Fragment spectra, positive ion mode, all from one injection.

{"spectrum": 1, "precursor": 264.1263, "charge_state": "1+", "peaks": [[264.1257,100,"precursor"],[85.0285,61,"C4H5O2+"],[205.0526,14,"C8H13O4S+ loss of C3H9N"],[75.0265,13,"C3H7S+"],[103.0214,11,"C4H7OS+"],[60.0810,8,"C3H10N+"],[120.0806,5,"C8H10N+"],[121.0319,4,"C4H9O2S+"],[206.0927,4],[144.1024,4,"C7H14NO2+"],[84.0441,3,"C4H6NO+"],[110.0712,3],[135.0466,3,"C5H11O2S+"],[132.0803,2],[144.0801,2],[159.0898,2],[130.0851,2],[91.0541,2]]}
Annotation: Ion formula C11H22NO4S+; adduct and structure open. Class: Fatty Acyls. (p = 0.97). Elutes at 3.6 min. CE 32.
Structure candidates for C11H21NO4S [M+H]+, most likely first: CSCCC(=O)OC(CC(=O)[O-])C[N+](C)(C)C (0.30) | not listed (0.70)

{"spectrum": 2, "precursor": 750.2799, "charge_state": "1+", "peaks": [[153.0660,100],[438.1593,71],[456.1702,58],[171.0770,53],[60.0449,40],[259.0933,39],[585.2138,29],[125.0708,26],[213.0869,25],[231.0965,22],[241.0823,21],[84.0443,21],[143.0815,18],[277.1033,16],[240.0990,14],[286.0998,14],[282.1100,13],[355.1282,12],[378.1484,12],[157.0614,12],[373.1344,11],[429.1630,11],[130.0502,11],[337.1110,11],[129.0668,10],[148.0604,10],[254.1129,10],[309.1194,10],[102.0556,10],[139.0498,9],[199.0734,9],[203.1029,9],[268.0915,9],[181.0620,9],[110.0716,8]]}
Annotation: Fragments with one fitting formula: 171.0770 C7H11N2O3+, 157.0614 C6H9N2O3+, 153.0660 C7H9N2O2+, 143.0815 C6H11N2O2+, 139.0498 C6H7N2O2+, 130.0502 C5H8NO3+, 125.0708 C6H9N2O+, 110.0716 C5H8N3+, 102.0556 C4H8NO2+, 84.0443 C4H6NO+, 60.0449 C2H6NO+. Possible markers: 84.0443 (glutamate or glutamine fragment). Formula candidates: C26H49N5O18P+ (100% of fragment height). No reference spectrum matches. Elutes at 3.6 min. CE 32.

{"spectrum": 3, "precursor": 333.1090, "charge_state": "1+", "peaks": [[333.1088,100,"precursor"],[139.0843,41,"C5H12N2NaO+"],[196.0946,9,"C8H15NNaO3+"],[203.0466,9,"C5H12N2NaO3S+"],[267.1318,5,"C11H20N2NaO4+ loss of H2O2S"],[315.0970,3],[242.0998,2,"C9H17NNaO5+ loss of C2H5NOS"],[224.0898,2,"C9H15NNaO4+"],[128.0447,2],[122.0574,1],[229.0918,1],[221.1267,1]]}
Annotation: Likely formula C11H22N2O6S ([M+Na]+, ion C11H22N2NaO6S+). (p = 0.89). Elutes at 3.7 min. CE 32.
Structure candidates for C11H22N2O6S [M+Na]+, most likely first: CC(C)(CO)C(O)C(=O)NCCC(=O)NCCS(=O)O (in silico) (0.22) | not listed (0.78)

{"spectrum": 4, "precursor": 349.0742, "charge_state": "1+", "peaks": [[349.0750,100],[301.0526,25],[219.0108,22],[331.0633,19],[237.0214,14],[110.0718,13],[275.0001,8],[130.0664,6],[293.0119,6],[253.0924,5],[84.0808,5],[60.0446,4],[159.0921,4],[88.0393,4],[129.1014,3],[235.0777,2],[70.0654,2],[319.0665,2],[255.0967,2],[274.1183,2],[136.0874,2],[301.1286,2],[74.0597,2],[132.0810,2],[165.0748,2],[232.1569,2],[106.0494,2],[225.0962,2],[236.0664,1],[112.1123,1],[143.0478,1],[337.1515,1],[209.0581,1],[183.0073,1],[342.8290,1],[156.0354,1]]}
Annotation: Neutral losses: H2O to 331.0633, C4H8 to 293.0119. Fragments with one fitting formula: 136.0874 C7H10N3+, 132.0810 C9H10N+, 112.1123 C7H14N+, 106.0494 C3H8NO3+, 88.0393 C3H6NO2+, 84.0808 C5H10N+, 74.0597 C3H8NO+, 70.0654 C4H8N+, 60.0446 C2H6NO+. Possible markers: 84.0808 (lysine or pipecolate immonium). Formula candidates: C9H13N6O9+ (75% of fragment height). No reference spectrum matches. Elutes at 3.7 min. CE 32.

{"spectrum": 5, "precursor": 485.2837, "charge_state": "1+", "peaks": [[86.0965,100,"C5H12N+"],[110.0718,89],[129.1022,83,"C6H13N2O+"],[470.2515,71],[84.0807,59,"C5H10N+"],[159.0758,43,"C6H11N2O3+"],[70.0652,37,"C4H8N+"],[84.0447,35,"C4H6NO+"],[254.1360,33,"C11H21NNaO4+"],[195.0646,30,"C10H11O4+"],[106.0501,23,"C3H8NO3+"],[435.2342,22],[114.0554,16,"C5H8NO2+"],[60.0448,15,"C2H6NO+"],[425.9056,14],[270.1093,13],[426.2325,13],[470.9171,13],[302.7838,13],[221.1022,11,"C9H17O6+"],[471.2563,10],[101.0713,10,"C4H9N2O+"],[159.0507,10],[88.0401,10,"C3H6NO2+"],[129.1226,9],[219.1343,9,"C9H19N2O4+"],[429.2323,9],[249.1028,8],[269.0304,7],[345.1526,7,"C14H26NaO8+"],[164.0327,7,"C6H7NNaO3+"],[242.1134,7]]}
Annotation: Ion formula C22H42N2NaO8+; adduct and structure open. This scan alone may not settle the call. (p = 0.95). Elutes at 3.7 min. CE 32.

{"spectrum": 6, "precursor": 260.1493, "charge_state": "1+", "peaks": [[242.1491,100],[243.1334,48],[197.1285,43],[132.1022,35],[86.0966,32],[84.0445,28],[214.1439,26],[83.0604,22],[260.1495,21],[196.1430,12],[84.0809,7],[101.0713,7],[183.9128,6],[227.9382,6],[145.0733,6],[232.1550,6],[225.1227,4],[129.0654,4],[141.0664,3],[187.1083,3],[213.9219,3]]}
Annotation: Ion formula probably C12H22NO5+. Some main peaks are unassigned, so the spectrum may be mixed. The spectrum may be mixed. Elutes at 3.7 min. CE 32.

{"spectrum": 7, "precursor": 302.1964, "charge_state": "1+", "peaks": [[302.1965,100,"precursor"],[202.1076,61,"C9H16NO4+"],[162.0763,20,"C6H12NO4+"],[145.0493,18,"C6H9O4+"],[84.0808,6,"C5H10N+ tetrahydropyridinium (piperidine type)"],[284.0527,5],[123.1159,4,"C9H15+"],[84.0441,4,"C4H6NO+"],[110.0720,4],[286.0300,3],[85.0647,3,"C5H9O+"],[100.9226,3],[140.1311,2]]}
Annotation: Likely CC1(C)CC(O)CC(C)(C)N1CCOC(=O)CCC(=O)O (C15H27NO5, [M+H]+). (p = 0.72). Elutes at 3.7 min. CE 32.
Structure candidates for C15H27NO5 [M+H]+, most likely first: CC1(C)CC(O)CC(C)(C)N1CCOC(=O)CCC(=O)O (0.72) | not listed (0.28)

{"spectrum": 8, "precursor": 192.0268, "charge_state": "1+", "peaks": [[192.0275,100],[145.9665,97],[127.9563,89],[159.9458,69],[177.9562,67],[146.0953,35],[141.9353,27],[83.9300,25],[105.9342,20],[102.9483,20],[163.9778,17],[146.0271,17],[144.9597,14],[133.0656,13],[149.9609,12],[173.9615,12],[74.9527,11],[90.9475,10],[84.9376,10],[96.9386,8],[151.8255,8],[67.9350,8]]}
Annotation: Ion formula C7H7NNaO4+; adduct and structure open. Another ion of the same compound would help confirm this. Some main peaks are unassigned, so the spectrum may be mixed. Elutes at 3.7 min. CE 32.

{"spectrum": 9, "precursor": 446.2036, "charge_state": "1+", "peaks": [[156.0769,100,"C6H10N3O2+"],[110.0714,61,"C5H8N3+"],[129.1023,30,"C6H13N2O+"],[136.0757,27,"C8H10NO+"],[86.0964,23,"C5H12N+"],[84.0808,22,"C5H10N+"],[446.1997,20,"precursor"],[84.0445,20,"C4H6NO+"],[402.1768,16,"C19H24N5O5+ loss of C2H4O"],[263.1391,13,"C14H19N2O3+"],[70.0653,12,"C4H8N+"],[219.1113,12],[187.1441,9,"C9H19N2O2+"],[162.0914,9,"C10H12NO+"],[439.8784,7],[106.0503,5,"C3H8NO3+"],[195.0844,4],[212.1041,4],[101.0712,4],[83.0608,4],[167.0881,4],[142.1112,3],[102.0548,3],[60.0446,3],[137.0800,3]]}
Annotation: Ion formula probably C21H28N5O6+. (p = 0.51) The spectrum may be mixed. Elutes at 3.7 min. CE 32.

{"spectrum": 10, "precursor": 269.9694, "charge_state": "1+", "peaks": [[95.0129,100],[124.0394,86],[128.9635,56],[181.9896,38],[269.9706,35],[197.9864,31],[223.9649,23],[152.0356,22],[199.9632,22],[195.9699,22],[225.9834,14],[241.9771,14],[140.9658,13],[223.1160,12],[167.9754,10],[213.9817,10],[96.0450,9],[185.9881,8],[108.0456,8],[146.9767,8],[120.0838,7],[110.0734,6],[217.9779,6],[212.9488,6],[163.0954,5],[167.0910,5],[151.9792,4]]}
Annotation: Neutral losses: CH2O2 to 223.9649, C2H2O3 to 195.9699. Fragments with one fitting formula: 95.0129 C5H3O2+. Formula: undetermined. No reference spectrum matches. Elutes at 3.7 min. CE 32.

{"spectrum": 11, "precursor": 278.1598, "charge_state": "1+", "peaks": [[260.1493,100,"C12H22NO5+ loss of H2O"],[214.1443,67,"C11H20NO3+ loss of CH2O2 + H2O"],[234.0233,46],[242.1377,39],[232.1549,19,"C11H22NO4+ loss of CH2O2"],[108.0444,17,"C6H6NO+"],[86.0961,12,"C5H12N+"],[145.0747,10],[195.0145,9],[261.8905,8],[196.1315,8],[260.2100,7],[205.9897,7],[252.0343,6],[112.1126,5,"C7H14N+"],[204.9970,5],[72.9370,5],[223.0083,4],[81.0690,4,"C6H9+"],[140.1083,4],[204.0170,4],[124.0400,4],[99.0794,4],[72.0805,3],[231.9666,3],[128.0695,3],[147.9833,3]]}
Annotation: Likely formula C12H23NO6 ([M+H]+, ion C12H24NO6+). (p = 0.84). Elutes at 3.7 min. CE 32.

{"spectrum": 12, "precursor": 250.0934, "charge_state": "1+", "peaks": [[136.0619,100,"C5H6N5+"],[250.0935,27,"precursor"]]}
Annotation: Ion formula probably C10H12N5O3+. This scan alone may not settle the call. (p = 0.79). Elutes at 3.7 min. CE 32.
Structure candidates for C10H11N5O3 [M+H]+, most likely first: Nc1ncnc2c1ncn2C1OC(CO)C2OC21 (0.06) | 2-(6-aminopurin-9-yl)-5-methylideneoxolane-3,4-diol, C=C1OC(n2cnc3c(N)ncnc32)C(O)C1O (0.04) | 3-(6-aminopurin-9-yl)-2-oxabicyclo[3.1.0]hexane-4,6-diol, Nc1ncnc2c1ncn2C1OC2C(O)C2C1O (0.03) | not listed (0.87)

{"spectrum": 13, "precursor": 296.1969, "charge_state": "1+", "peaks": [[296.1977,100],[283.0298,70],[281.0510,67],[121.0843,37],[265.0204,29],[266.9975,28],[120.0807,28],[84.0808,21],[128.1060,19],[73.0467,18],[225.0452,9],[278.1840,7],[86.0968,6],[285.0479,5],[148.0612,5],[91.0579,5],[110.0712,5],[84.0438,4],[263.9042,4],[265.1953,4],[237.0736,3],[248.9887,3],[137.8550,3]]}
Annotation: Fragments with one fitting formula: 120.0807 C8H10N+, 110.0712 C5H8N3+, 86.0968 C5H12N+, 84.0808 C5H10N+. Possible markers: 120.0807 (phenylalanine immonium), 84.0808 (lysine or pipecolate immonium). Formula: undetermined. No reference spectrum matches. Elutes at 3.7 min. CE 32.

{"spectrum": 14, "precursor": 340.1502, "charge_state": "1+", "peaks": [[207.1128,100,"C11H15N2O2+"],[120.0809,40,"C8H10N+"],[235.1076,20,"C12H15N2O3+"],[162.0915,12,"C10H12NO+"],[87.0554,7,"C3H7N2O+"],[144.0810,6,"C10H10N+"],[322.1402,5,"C15H20N3O5+ loss of H2O"],[60.0447,4,"C2H6NO+"]]}
Annotation: Tentatively Ser-Phe-Ser, NC(CO)C(=O)NC(Cc1ccccc1)C(=O)NC(CO)C(=O)O or a related isomer (C15H21N3O6, [M+H]+). (p = 0.64). Elutes at 3.7 min. CE 32.
Structure candidates for C15H21N3O6 [M+H]+, most likely first: Ser-Phe-Ser, NC(CO)C(=O)NC(Cc1ccccc1)C(=O)NC(CO)C(=O)O (0.64) | Phe-Ser-Ser, NC(Cc1ccccc1)C(=O)NC(CO)C(=O)NC(CO)C(=O)O (0.03) | not listed (0.33)

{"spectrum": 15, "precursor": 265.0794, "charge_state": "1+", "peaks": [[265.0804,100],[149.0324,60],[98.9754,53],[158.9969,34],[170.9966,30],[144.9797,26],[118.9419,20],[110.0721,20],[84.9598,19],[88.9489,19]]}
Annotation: Ion formula probably C10H14N2NaO5+. This scan alone may not settle the call. Elutes at 3.7 min. CE 32.

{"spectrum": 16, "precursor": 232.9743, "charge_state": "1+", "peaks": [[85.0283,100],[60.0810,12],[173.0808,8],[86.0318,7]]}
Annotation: Formula: undetermined. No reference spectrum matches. The spectrum may be mixed. Elutes at 3.7 min. CE 32.

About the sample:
Species: Homo sapiens
Instrument: Thermo Q Exactive HF-X Orbitrap
Run details: material: seminal plasma; clinical group: normal semen quality; birth outcome: Not-live birth; seminal quality: NSQ; chromatography: Reversed phase; Acquity UPLC HSS T3 C18 (100 x 2.1mm, 1.8um)
Project: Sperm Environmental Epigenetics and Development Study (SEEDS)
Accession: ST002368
